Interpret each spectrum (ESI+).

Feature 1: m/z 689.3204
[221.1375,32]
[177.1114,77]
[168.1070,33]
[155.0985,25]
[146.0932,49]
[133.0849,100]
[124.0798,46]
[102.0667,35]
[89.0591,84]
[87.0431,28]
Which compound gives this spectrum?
By mass alone: 89.0591 C4H9O2+, 87.0431 C4H7O2+. tR 289 s.

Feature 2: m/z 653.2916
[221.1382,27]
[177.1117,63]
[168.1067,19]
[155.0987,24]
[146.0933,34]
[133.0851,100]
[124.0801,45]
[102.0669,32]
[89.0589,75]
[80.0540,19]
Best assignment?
By mass alone: 89.0589 C4H9O2+. tR 285 s.

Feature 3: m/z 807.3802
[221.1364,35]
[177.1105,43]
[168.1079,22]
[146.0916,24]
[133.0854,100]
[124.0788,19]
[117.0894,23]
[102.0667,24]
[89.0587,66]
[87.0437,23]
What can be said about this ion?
By mass alone: 146.0916 C5H12N3O2+, 89.0587 C4H9O2+, 87.0437 C4H7O2+. tR 290 s.

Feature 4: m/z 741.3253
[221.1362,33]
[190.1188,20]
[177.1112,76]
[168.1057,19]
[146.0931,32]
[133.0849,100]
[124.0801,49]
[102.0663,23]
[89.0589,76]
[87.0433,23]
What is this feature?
By mass alone: 89.0589 C4H9O2+, 87.0433 C4H7O2+. tR 284 s.

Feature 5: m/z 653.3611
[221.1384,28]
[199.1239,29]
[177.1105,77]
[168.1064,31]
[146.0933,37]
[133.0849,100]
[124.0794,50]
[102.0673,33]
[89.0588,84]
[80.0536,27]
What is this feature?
By mass alone: 89.0588 C4H9O2+. tR 291 s.

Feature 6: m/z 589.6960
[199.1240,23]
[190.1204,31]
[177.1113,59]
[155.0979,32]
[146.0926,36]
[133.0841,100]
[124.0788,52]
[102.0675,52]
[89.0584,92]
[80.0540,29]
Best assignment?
No annotation. tR 297 s.

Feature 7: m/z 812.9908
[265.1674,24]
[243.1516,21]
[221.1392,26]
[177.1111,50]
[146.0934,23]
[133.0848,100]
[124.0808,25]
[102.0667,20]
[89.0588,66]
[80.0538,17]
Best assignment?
By mass alone: 89.0588 C4H9O2+. tR 288 s.

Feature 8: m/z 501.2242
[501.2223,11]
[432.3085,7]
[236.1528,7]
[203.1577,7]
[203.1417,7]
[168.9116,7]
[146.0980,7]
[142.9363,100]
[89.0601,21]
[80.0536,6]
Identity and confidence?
By mass alone: 89.0601 C4H9O2+. tR 295 s.

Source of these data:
Species: Homo sapiens
Instrument: maXis
Study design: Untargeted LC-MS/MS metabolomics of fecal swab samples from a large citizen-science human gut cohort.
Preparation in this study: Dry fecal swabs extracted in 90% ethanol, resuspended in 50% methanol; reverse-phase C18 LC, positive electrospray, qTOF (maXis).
Clinical group: unhealthy (not otherwise specified)
Extract: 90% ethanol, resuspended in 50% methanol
Material: feces
Project: AmericanGut3K dataset
Repository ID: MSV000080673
